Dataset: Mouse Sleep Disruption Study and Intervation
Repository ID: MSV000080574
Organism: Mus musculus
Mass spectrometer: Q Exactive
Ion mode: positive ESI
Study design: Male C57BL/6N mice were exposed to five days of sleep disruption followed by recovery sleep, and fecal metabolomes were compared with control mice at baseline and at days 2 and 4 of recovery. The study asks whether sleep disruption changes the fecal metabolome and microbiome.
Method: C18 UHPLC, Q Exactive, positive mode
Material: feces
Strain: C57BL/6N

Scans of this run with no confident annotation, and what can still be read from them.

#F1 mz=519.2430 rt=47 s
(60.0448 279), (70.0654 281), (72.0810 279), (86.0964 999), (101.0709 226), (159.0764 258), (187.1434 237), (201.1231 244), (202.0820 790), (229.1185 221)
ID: By mass alone: 159.0764 C6H11N2O3+, 101.0709 C4H9N2O+, 86.0964 C5H12N+, 72.0810 C4H10N+, 70.0654 C4H8N+, 60.0448 C2H6NO+. No formula scored well. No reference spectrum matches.

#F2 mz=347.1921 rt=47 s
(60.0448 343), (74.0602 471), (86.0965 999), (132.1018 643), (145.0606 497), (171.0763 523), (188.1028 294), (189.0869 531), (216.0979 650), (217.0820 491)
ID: Likely formula C14H26N4O6 ([M+H]+, ion C14H27N4O6+).
Peak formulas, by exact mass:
  217.0820: C8H13N2O5+
  216.0979: C8H14N3O4+
  189.0869: C7H13N2O4+
  188.1028: C7H14N3O3+
  171.0763: C7H11N2O3+
  145.0606: C5H9N2O3+
  132.1018: C6H14NO2+
  86.0965: C5H12N+
  74.0602: C3H8NO+
  60.0448: C2H6NO+

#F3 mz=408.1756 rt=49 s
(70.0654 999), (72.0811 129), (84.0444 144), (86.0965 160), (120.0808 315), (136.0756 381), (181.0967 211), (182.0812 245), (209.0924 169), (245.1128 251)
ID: Tentatively Glu-Pro-Tyr, NC(CCC(=O)O)C(=O)N1CCCC1C(=O)NC(Cc1ccc(O)cc1)C(=O)O or a related isomer (C19H25N3O7, [M+H]+). A better scan would help confirm this.
Chance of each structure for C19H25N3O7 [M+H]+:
  Glu-Pro-Tyr, NC(CCC(=O)O)C(=O)N1CCCC1C(=O)NC(Cc1ccc(O)cc1)C(=O)O 0.50
  not listed 0.50
Peak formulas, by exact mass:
  245.1128: C10H17N2O5+
  209.0924: C10H13N2O3+
  182.0812: C9H12NO3+
  181.0967: C9H13N2O2+
  136.0756: C8H10NO+
  86.0965: C5H12N+
  84.0444: C4H6NO+
  72.0811: C4H10N+
  70.0654: C4H8N+

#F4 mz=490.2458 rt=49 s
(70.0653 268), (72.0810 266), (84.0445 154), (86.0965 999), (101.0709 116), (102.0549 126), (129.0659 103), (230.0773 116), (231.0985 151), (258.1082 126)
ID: By mass alone: 129.0659 C5H9N2O2+, 102.0549 C4H8NO2+, 101.0709 C4H9N2O+, 86.0965 C5H12N+, 84.0445 C4H6NO+, 72.0810 C4H10N+, 70.0653 C4H8N+. No formula scored well. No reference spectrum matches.

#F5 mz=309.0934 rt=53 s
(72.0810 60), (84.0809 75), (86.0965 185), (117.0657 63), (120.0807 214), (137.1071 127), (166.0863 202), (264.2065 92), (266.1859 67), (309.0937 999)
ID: By mass alone: 117.0657 C4H9N2O2+, 86.0965 C5H12N+, 84.0809 C5H10N+, 72.0810 C4H10N+. Formula candidates: C11H13N6O5+ 0.28; C11H21N2O4S2+ 0.17. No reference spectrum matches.

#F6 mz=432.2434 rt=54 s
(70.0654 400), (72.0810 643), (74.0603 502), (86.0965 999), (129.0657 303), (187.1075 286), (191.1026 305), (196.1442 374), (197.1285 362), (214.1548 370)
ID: Likely formula C18H33N5O7 ([M+H]+, ion C18H34N5O7+). A better scan would help confirm this.
Chance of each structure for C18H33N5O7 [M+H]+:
  CC(C)CC(NC(=O)C(N)CCC(N)=O)C(=O)NC(C)C(=O)NC(C(=O)O)C(C)O (in silico) 0.11
  CCC(C)C(NC(=O)C(N)CCC(N)=O)C(=O)NC(C)C(=O)NC(C(=O)O)C(C)O (in silico) 0.03
  not listed 0.86
Peak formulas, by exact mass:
  214.1548: C10H20N3O2+
  197.1285: C10H17N2O2+
  196.1442: C10H18N3O+
  191.1026: C7H15N2O4+
  187.1075: C8H15N2O3+
  129.0657: C5H9N2O2+
  86.0965: C5H12N+
  74.0603: C3H8NO+
  72.0810: C4H10N+
  70.0654: C4H8N+

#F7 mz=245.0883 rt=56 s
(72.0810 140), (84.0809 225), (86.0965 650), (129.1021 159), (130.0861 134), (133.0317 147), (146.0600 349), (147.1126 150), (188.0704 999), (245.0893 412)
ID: Likely Glycyl-phenylalanine, NCC(=O)NC(Cc1ccccc1)C(=O)O or a close isomer (C11H14N2O3, [M+Na]+). Class: Carboxylic acids and derivatives. Another ion of the same compound would help confirm this.
Peak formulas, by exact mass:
  245.0893: C11H14N2NaO3+ (precursor)
  188.0704: C11H10NO2+
  146.0600: C9H8NO+
  130.0861: C6H12NO2+
  86.0965: C5H12N+
  84.0809: C5H10N+
  72.0810: C4H10N+

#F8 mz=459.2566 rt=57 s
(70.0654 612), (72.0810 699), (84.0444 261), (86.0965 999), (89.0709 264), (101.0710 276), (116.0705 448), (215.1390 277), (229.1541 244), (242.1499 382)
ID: Likely formula C19H34N6O7 ([M+H]+, ion C19H35N6O7+). A better scan would help confirm this.
Peak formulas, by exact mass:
  242.1499: C11H20N3O3+
  229.1541: C11H21N2O3+
  215.1390: C10H19N2O3+
  116.0705: C5H10NO2+
  101.0710: C4H9N2O+
  89.0709: C3H9N2O+
  86.0965: C5H12N+
  84.0444: C4H6NO+
  72.0810: C4H10N+
  70.0654: C4H8N+

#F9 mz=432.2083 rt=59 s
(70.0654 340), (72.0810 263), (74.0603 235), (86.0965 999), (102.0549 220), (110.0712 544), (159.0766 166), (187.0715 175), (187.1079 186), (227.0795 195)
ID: By mass alone: 102.0549 C4H8NO2+, 86.0965 C5H12N+, 74.0603 C3H8NO+, 72.0810 C4H10N+, 70.0654 C4H8N+. No formula scored well. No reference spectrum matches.

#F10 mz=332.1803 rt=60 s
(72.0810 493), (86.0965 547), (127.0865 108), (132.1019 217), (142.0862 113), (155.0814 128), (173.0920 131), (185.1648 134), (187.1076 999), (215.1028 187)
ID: Tentatively Asp-Val-Val, CC(C)C(NC(=O)C(NC(=O)C(N)CC(=O)O)C(C)C)C(=O)O or a related isomer (C14H25N3O6, [M+H]+). Class: Polypeptides.
Chance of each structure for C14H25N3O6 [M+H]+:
  Asp-Val-Val, CC(C)C(NC(=O)C(NC(=O)C(N)CC(=O)O)C(C)C)C(=O)O 0.60
  not listed 0.40
Peak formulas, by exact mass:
  215.1028: C9H15N2O4+
  187.1076: C8H15N2O3+
  185.1648: C10H21N2O+
  173.0920: C7H13N2O3+
  155.0814: C7H11N2O2+
  142.0862: C7H12NO2+
  132.1019: C6H14NO2+
  127.0865: C6H11N2O+
  86.0965: C5H12N+
  72.0810: C4H10N+

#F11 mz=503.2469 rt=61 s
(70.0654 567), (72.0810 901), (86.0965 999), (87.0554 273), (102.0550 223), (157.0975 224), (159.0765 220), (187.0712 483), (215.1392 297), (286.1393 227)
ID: Ion formula probably C20H35N6O9+. A better scan would help confirm this.
Peak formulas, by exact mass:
  286.1393: C12H20N3O5+
  215.1392: C10H19N2O3+
  187.0712: C7H11N2O4+
  159.0765: C6H11N2O3+
  157.0975: C7H13N2O2+
  102.0550: C4H8NO2+
  87.0554: C3H7N2O+
  86.0965: C5H12N+
  72.0810: C4H10N+
  70.0654: C4H8N+

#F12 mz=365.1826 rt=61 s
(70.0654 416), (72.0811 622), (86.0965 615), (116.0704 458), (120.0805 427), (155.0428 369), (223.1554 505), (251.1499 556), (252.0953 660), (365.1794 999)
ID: By mass alone: 116.0704 C5H10NO2+, 86.0965 C5H12N+, 72.0811 C4H10N+, 70.0654 C4H8N+. No formula scored well. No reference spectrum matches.

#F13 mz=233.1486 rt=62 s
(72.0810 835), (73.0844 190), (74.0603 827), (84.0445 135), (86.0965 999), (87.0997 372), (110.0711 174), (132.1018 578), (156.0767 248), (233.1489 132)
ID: Likely formula C10H20N2O4 ([M+H]+, ion C10H21N2O4+). Class: Carboxylic acids and derivatives.
Chance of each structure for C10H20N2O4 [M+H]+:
  Threonylleucine, CC(C)CC(NC(=O)C(N)C(C)O)C(=O)O 0.07
  Thr-Ile, CCC(C)C(NC(=O)C(N)C(C)O)C(=O)O 0.06
  not listed 0.87
Peak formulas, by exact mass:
  233.1489: C10H21N2O4+ (precursor)
  132.1018: C6H14NO2+
  86.0965: C5H12N+
  84.0445: C4H6NO+
  74.0603: C3H8NO+
  72.0810: C4H10N+

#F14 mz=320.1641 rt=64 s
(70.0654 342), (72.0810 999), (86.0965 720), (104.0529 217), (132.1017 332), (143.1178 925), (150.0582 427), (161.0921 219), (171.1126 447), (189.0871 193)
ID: Likely formula C13H25N3O4S ([M+H]+, ion C13H26N3O4S+). A better scan would help confirm this.
Chance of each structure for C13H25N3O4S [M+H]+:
  Gly-Leu-Met, CSCCC(NC(=O)C(CC(C)C)NC(=O)CN)C(=O)O 0.15
  Gly-Ile-Met, CCC(C)C(NC(=O)CN)C(=O)NC(CCSC)C(=O)O 0.03
  not listed 0.82
Peak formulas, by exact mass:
  189.0871: C7H13N2O4+
  171.1126: C8H15N2O2+
  161.0921: C6H13N2O3+
  150.0582: C5H12NO2S+
  143.1178: C7H15N2O+
  132.1017: C6H14NO2+
  104.0529: C4H10NS+
  86.0965: C5H12N+
  72.0810: C4H10N+
  70.0654: C4H8N+

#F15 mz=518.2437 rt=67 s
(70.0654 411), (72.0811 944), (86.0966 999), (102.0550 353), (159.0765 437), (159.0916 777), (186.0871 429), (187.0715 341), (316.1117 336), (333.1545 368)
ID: Likely formula C21H35N5O10 ([M+H]+, ion C21H36N5O10+). A better scan would help confirm this.
Peak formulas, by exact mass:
  333.1545: C15H25O8+
  187.0715: C7H11N2O4+
  186.0871: C7H12N3O3+
  159.0916: C10H11N2+
  159.0765: C6H11N2O3+
  102.0550: C4H8NO2+
  86.0966: C5H12N+
  72.0811: C4H10N+
  70.0654: C4H8N+

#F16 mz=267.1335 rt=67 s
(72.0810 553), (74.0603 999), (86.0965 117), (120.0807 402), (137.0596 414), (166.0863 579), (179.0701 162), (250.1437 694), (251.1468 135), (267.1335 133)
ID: Likely H-Thr-Phe-OH, CC(O)C(N)C(=O)NC(Cc1ccccc1)C(=O)O or a close isomer (C13H18N2O4, [M+H]+). Class: Carboxylic acids and derivatives.
Chance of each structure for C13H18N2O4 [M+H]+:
  H-Thr-Phe-OH, CC(O)C(N)C(=O)NC(Cc1ccccc1)C(=O)O 0.81
  not listed 0.19
Peak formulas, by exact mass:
  267.1335: C13H19N2O4+ (precursor)
  179.0701: C10H11O3+
  166.0863: C9H12NO2+
  137.0596: C8H9O2+
  86.0965: C5H12N+
  74.0603: C3H8NO+
  72.0810: C4H10N+

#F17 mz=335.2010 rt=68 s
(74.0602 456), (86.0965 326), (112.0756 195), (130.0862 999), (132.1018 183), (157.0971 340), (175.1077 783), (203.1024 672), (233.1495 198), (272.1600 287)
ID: By mass alone: 157.0971 C7H13N2O2+, 86.0965 C5H12N+, 74.0602 C3H8NO+. No formula scored well. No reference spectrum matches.

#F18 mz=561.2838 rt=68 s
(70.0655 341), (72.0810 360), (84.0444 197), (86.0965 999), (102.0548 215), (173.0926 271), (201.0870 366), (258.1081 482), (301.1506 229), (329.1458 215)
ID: Ion formula probably C23H41N6O10+. Another ion of the same compound would help confirm this.
Peak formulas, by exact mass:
  258.1081: C10H16N3O5+
  201.0870: C8H13N2O4+
  173.0926: C7H13N2O3+
  102.0548: C4H8NO2+
  86.0965: C5H12N+
  84.0444: C4H6NO+
  72.0810: C4H10N+
  70.0655: C4H8N+

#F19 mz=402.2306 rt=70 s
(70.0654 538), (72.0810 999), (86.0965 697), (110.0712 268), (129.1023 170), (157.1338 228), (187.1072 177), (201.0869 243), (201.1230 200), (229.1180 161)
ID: By mass alone: 157.1338 C8H17N2O+, 129.1023 C6H13N2O+, 86.0965 C5H12N+, 72.0810 C4H10N+, 70.0654 C4H8N+. No formula scored well. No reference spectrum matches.

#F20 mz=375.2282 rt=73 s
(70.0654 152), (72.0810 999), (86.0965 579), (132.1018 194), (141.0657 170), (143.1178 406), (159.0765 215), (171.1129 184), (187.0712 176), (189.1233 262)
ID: By mass alone: 159.0765 C6H11N2O3+, 141.0657 C6H9N2O2+, 86.0965 C5H12N+, 72.0810 C4H10N+, 70.0654 C4H8N+. Formula candidates: C21H31N2O4+ 0.25. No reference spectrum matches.

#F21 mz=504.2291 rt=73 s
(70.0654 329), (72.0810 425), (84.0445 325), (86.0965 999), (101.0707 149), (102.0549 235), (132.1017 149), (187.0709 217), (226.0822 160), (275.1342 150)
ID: Likely formula C20H33N5O10 ([M+H]+, ion C20H34N5O10+).
Peak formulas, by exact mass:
  275.1342: C10H19N4O5+
  226.0822: C9H12N3O4+
  187.0709: C7H11N2O4+
  132.1017: C6H14NO2+
  102.0549: C4H8NO2+
  101.0707: C4H9N2O+
  86.0965: C5H12N+
  84.0445: C4H6NO+
  72.0810: C4H10N+
  70.0654: C4H8N+

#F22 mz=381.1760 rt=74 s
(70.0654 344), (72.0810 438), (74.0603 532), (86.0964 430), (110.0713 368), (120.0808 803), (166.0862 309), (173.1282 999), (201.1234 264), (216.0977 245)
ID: Tentatively Asn-Thr-Phe, CC(O)C(NC(=O)C(N)CC(N)=O)C(=O)NC(Cc1ccccc1)C(=O)O or a related isomer (C17H24N4O6, [M+H]+). A better scan would help confirm this.
Chance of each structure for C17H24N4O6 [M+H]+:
  Asn-Thr-Phe, CC(O)C(NC(=O)C(N)CC(N)=O)C(=O)NC(Cc1ccccc1)C(=O)O 0.64
  not listed 0.36
Peak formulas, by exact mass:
  216.0977: C8H14N3O4+
  201.1234: C9H17N2O3+
  173.1282: C8H17N2O2+
  166.0862: C9H12NO2+
  110.0713: C5H8N3+
  86.0964: C5H12N+
  74.0603: C3H8NO+
  72.0810: C4H10N+
  70.0654: C4H8N+

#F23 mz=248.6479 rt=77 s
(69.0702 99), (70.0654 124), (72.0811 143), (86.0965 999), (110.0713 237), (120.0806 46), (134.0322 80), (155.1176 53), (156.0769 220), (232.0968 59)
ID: No formula scored well. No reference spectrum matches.

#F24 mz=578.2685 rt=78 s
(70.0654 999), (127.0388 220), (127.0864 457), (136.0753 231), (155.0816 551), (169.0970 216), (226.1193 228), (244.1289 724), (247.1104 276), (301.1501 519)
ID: Ion formula probably C23H40N5O12+. Another ion of the same compound would help confirm this.
Peak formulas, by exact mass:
  244.1289: C10H18N3O4+
  226.1193: C10H16N3O3+
  169.0970: C8H13N2O2+
  155.0816: C7H11N2O2+
  136.0753: C8H10NO+
  127.0864: C6H11N2O+
  127.0388: C6H7O3+
  70.0654: C4H8N+

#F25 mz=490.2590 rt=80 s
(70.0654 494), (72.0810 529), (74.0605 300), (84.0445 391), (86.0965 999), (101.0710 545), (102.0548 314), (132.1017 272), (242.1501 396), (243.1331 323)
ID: By mass alone: 102.0548 C4H8NO2+, 101.0710 C4H9N2O+, 86.0965 C5H12N+, 84.0445 C4H6NO+, 74.0605 C3H8NO+, 72.0810 C4H10N+, 70.0654 C4H8N+. No formula scored well. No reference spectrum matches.

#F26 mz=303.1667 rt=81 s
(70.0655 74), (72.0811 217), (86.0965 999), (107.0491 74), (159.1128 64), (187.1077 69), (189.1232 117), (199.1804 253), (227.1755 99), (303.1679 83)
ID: Likely formula C15H24N2O3 ([M+Na]+, ion C15H24N2NaO3+). Another ion of the same compound would help confirm this.
Peak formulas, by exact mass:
  303.1679: C15H24N2NaO3+ (precursor)
  227.1755: C12H23N2O2+
  199.1804: C11H23N2O+
  189.1232: C8H17N2O3+
  187.1077: C8H15N2O3+
  159.1128: C7H15N2O2+
  107.0491: C7H7O+
  86.0965: C5H12N+
  72.0811: C4H10N+
  70.0655: C4H8N+

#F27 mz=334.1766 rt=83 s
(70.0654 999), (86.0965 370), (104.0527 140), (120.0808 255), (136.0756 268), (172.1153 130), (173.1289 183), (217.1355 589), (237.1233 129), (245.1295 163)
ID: Ion formula probably C17H24N3O4+.
Peak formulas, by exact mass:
  245.1295: C14H17N2O2+
  237.1233: C12H17N2O3+
  173.1289: C8H17N2O2+
  136.0756: C8H10NO+
  86.0965: C5H12N+
  70.0654: C4H8N+

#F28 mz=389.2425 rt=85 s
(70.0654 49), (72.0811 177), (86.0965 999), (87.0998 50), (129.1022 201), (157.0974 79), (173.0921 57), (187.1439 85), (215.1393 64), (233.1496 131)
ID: By mass alone: 86.0965 C5H12N+, 72.0811 C4H10N+. Formula candidates: C22H33N2O4+ 0.45. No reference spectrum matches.

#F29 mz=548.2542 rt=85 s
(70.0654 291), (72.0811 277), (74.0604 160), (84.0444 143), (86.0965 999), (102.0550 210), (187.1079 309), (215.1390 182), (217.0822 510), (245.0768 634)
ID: Likely formula C22H37N5O11 ([M+H]+, ion C22H38N5O11+).
Peak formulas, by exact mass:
  245.0768: C9H13N2O6+
  217.0822: C8H13N2O5+
  215.1390: C10H19N2O3+
  187.1079: C8H15N2O3+
  102.0550: C4H8NO2+
  86.0965: C5H12N+
  84.0444: C4H6NO+
  74.0604: C3H8NO+
  72.0811: C4H10N+
  70.0654: C4H8N+

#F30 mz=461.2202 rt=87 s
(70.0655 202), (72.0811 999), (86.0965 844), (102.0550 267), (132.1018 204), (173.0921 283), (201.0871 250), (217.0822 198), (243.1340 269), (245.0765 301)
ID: By mass alone: 102.0550 C4H8NO2+, 86.0965 C5H12N+, 72.0811 C4H10N+, 70.0655 C4H8N+. No formula scored well. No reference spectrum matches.

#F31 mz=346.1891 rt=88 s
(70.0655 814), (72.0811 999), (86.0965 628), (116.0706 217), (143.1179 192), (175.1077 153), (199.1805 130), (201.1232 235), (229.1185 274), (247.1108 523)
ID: By mass alone: 143.1179 C7H15N2O+, 116.0706 C5H10NO2+, 86.0965 C5H12N+, 72.0811 C4H10N+, 70.0655 C4H8N+. No formula scored well. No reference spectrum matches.

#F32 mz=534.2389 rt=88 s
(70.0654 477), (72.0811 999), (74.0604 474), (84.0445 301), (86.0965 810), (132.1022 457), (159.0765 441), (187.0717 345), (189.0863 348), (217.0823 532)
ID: Likely formula C21H35N5O11 ([M+H]+, ion C21H36N5O11+). A better scan would help confirm this.
Peak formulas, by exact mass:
  217.0823: C8H13N2O5+
  189.0863: C7H13N2O4+
  187.0717: C7H11N2O4+
  159.0765: C6H11N2O3+
  132.1022: C6H14NO2+
  86.0965: C5H12N+
  84.0445: C4H6NO+
  74.0604: C3H8NO+
  72.0811: C4H10N+
  70.0654: C4H8N+

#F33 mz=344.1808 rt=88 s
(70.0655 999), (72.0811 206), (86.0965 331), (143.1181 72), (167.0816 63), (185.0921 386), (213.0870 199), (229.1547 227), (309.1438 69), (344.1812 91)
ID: Tentatively Asp-Pro-Ile, CCC(C)C(NC(=O)C1CCCN1C(=O)C(N)CC(=O)O)C(=O)O or a related isomer (C15H25N3O6, [M+H]+).
Chance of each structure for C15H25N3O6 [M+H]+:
  Asp-Pro-Ile, CCC(C)C(NC(=O)C1CCCN1C(=O)C(N)CC(=O)O)C(=O)O 0.24
  Asp-Pro-Leu, CC(C)CC(NC(=O)C1CCCN1C(=O)C(N)CC(=O)O)C(=O)O 0.16
  not listed 0.60
Peak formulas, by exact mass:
  344.1812: C15H26N3O6+ (precursor)
  309.1438: C15H21N2O5+
  229.1547: C11H21N2O3+
  213.0870: C9H13N2O4+
  185.0921: C8H13N2O3+
  167.0816: C8H11N2O2+
  143.1181: C7H15N2O+
  86.0965: C5H12N+
  72.0811: C4H10N+
  70.0655: C4H8N+

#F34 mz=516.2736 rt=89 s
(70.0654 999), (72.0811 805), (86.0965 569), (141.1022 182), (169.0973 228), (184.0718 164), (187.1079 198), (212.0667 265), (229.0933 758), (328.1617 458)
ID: Ion formula probably C21H38N7O8+. A better scan would help confirm this.
Peak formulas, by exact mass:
  328.1617: C13H22N5O5+
  229.0933: C8H13N4O4+
  187.1079: C8H15N2O3+
  184.0718: C7H10N3O3+
  169.0973: C8H13N2O2+
  141.1022: C7H13N2O+
  86.0965: C5H12N+
  72.0811: C4H10N+
  70.0654: C4H8N+
